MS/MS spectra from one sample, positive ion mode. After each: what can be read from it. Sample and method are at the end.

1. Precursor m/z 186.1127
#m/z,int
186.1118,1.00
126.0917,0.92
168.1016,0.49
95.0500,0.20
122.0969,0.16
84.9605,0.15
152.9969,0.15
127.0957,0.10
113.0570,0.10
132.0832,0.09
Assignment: C9H16NO3+; most likely C9H15NO3 as [M+H]+. No structure assigned. It comes off at 19 s.
Peaks:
186.1118 C9H16NO3+ precursor
168.1016 C9H14NO2+ (loss of H2O)
126.0917 C7H12NO+ (loss of C2H4O2)
122.0969 C8H12N+ (loss of CH2O2 + H2O)
95.0500 C6H7O+ (loss of C3H9NO2)

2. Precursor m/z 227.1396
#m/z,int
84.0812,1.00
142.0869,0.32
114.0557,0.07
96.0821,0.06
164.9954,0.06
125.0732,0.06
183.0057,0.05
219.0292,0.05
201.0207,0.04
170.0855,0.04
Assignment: Best ion formula, uncertain: C11H19N2O3+. Likely class: Carboxylic acids and derivatives. It comes off at 26 s.
Peaks:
142.0869 C7H12NO2+ (loss of C4H7NO)
114.0557 C5H8NO2+
84.0812 C5H10N+

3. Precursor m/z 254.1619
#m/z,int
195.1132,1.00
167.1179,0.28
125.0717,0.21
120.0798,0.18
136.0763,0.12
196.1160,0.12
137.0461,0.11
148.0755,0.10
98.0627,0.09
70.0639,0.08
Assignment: Tentatively Verpacamide A, NC(N)=NCCCC1NC(=O)C2CCCN2C1=O or a related isomer (C11H19N5O2, [M+H]+). Likely class: Carboxylic acids and derivatives. It comes off at 32 s.
Peaks:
195.1132 C10H15N2O2+ (loss of CH5N3)
167.1179 C9H15N2O+ (loss of C2H5N3O)
148.0755 C9H10NO+
137.0461 C5H5N4O+
136.0763 C8H10NO+
125.0717 C6H9N2O+
Structure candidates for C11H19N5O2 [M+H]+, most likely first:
Verpacamide A, NC(N)=NCCCC1NC(=O)C2CCCN2C1=O (0.67)
something else (0.33)

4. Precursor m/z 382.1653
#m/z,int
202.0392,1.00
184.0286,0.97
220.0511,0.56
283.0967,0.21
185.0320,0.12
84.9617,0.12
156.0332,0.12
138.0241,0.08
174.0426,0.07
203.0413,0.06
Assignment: Formula candidates: C14H28N3O7S+ (87% of fragment height). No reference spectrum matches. It comes off at 42 s.

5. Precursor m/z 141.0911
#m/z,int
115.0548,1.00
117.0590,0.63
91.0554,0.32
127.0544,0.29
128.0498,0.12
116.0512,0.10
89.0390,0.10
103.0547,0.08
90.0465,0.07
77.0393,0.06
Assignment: No formula scored well. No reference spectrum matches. It comes off at 104 s.

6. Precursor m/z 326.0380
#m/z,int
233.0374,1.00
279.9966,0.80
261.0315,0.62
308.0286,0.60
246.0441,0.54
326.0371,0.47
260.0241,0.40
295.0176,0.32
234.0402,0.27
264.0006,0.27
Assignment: Likely Urothion, CSc1c(C(O)CO)sc2nc3nc(N)[nH]c(=O)c3nc12 (C11H11N5O3S2, [M+H]+). It comes off at 148 s.
Peaks:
326.0371 C11H12N5O3S2+ precursor
308.0286 C11H10N5O2S2+ (loss of H2O)
279.9966 C9H6N5O2S2+ (loss of C2H6O)
264.0006 C9H6N5OS2+ from *c1sc2nc3nc(N)[nH]c(=O)c3nc2c1SC
261.0315 C10H7N5O2S+•
260.0241 C10H6N5O2S+ (loss of CH6OS)
246.0441 C10H8N5OS+ (loss of CH4O2S)
Structure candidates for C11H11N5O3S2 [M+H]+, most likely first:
Urothion, CSc1c(C(O)CO)sc2nc3nc(N)[nH]c(=O)c3nc12 (0.78)
something else (0.22)

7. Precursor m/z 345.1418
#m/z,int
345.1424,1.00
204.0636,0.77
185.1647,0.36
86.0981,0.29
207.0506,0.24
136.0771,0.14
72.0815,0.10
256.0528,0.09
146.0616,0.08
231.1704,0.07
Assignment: Best ion formula, uncertain: C16H22N2NaO5+. Another ion of the same compound would help confirm this. It comes off at 201 s.
Peaks:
345.1424 C16H22N2NaO5+ precursor
207.0506 C8H10NNaO4+•
204.0636 C9H11NNaO3+
72.0815 C4H10N+

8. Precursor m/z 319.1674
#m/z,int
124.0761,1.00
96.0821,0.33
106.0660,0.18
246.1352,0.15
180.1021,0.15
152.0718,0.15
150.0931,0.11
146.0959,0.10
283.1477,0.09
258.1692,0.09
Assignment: The ion is C17H23N2O4+. A better scan would help confirm this. It comes off at 214 s.
Peaks:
180.1021 C10H14NO2+
152.0718 C8H10NO2+
146.0959 C10H12N+
124.0761 C7H10NO+
106.0660 C7H8N+
96.0821 C6H10N+

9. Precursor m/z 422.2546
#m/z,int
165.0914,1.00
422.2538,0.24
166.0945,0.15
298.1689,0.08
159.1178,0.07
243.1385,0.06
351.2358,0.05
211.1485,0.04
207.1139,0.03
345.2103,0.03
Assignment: The ion is C23H36NO6+. A better scan would help confirm this. It comes off at 248 s.
Peaks:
422.2538 C23H36NO6+ precursor
243.1385 C16H19O2+
165.0914 C10H13O2+
159.1178 C12H15+

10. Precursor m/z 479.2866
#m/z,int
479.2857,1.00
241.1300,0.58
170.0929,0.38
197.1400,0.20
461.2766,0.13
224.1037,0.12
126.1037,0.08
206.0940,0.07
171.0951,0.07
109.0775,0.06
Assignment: Best ion formula, uncertain: C24H39N4O6+. It comes off at 250 s.
Peaks:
479.2857 C24H39N4O6+ precursor
461.2766 C24H37N4O5+ (loss of H2O)
241.1300 C10H17N4O3+
224.1037 C10H14N3O3+
206.0940 C10H12N3O2+
197.1400 C9H17N4O+
170.0929 C7H12N3O2+
126.1037 C6H12N3+

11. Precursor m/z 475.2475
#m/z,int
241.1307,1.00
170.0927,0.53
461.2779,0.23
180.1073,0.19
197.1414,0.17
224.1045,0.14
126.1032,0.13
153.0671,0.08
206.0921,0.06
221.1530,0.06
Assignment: Small ions: 170.0927 C7H12N3O2+. No formula scored well. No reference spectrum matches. It comes off at 250 s.

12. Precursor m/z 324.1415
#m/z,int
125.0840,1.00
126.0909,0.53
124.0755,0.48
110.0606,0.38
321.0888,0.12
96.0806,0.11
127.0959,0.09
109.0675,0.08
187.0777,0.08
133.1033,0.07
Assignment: Small ions: 110.0606 C6H8NO+, 96.0806 C6H10N+. No formula scored well. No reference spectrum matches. It comes off at 253 s.

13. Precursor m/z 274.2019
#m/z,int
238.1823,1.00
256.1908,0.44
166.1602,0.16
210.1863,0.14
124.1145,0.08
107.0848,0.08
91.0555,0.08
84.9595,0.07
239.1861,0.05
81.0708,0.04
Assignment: Tentatively O=C(O)CCCCCCCCCCC(=O)NCCO or a related isomer (C14H27NO4, [M+H]+). It comes off at 256 s.
Peaks:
256.1908 C14H26NO3+ (loss of H2O)
238.1823 C14H24NO2+ (loss of 2 H2O)
210.1863 C13H24NO+ (loss of CH2O2 + H2O)
166.1602 C11H20N+
81.0708 C6H9+
Structure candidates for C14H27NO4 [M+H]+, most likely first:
O=C(O)CCCCCCCCCCC(=O)NCCO (0.60)
something else (0.40)

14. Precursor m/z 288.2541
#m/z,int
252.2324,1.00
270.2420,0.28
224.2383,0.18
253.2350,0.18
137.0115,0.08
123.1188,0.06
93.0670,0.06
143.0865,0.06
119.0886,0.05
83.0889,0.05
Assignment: Best ion formula, uncertain: C16H34NO3+. This spectrum alone may not be enough to confirm it. It comes off at 271 s.
Peaks:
252.2324 C16H30NO+ (loss of 2 H2O)
224.2383 C15H30N+ (loss of CH2O2 + H2O)

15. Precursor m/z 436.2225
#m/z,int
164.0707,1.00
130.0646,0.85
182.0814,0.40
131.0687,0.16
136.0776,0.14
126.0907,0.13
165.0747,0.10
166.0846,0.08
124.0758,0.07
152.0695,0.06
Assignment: Best ion formula, uncertain: C25H30N3O4+. A better scan would help confirm this. It comes off at 271 s.
Peaks:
182.0814 C9H12NO3+
164.0707 C9H10NO2+
130.0646 C9H8N+
124.0758 C7H10NO+

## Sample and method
Species: Acinonyx jubatus
Instrument: maXis
Preparation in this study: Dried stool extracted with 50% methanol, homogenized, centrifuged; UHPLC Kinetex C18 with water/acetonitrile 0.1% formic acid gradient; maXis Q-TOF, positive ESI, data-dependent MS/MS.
Treatment: pre-transition diet
Material: feces
Health: healthy
Data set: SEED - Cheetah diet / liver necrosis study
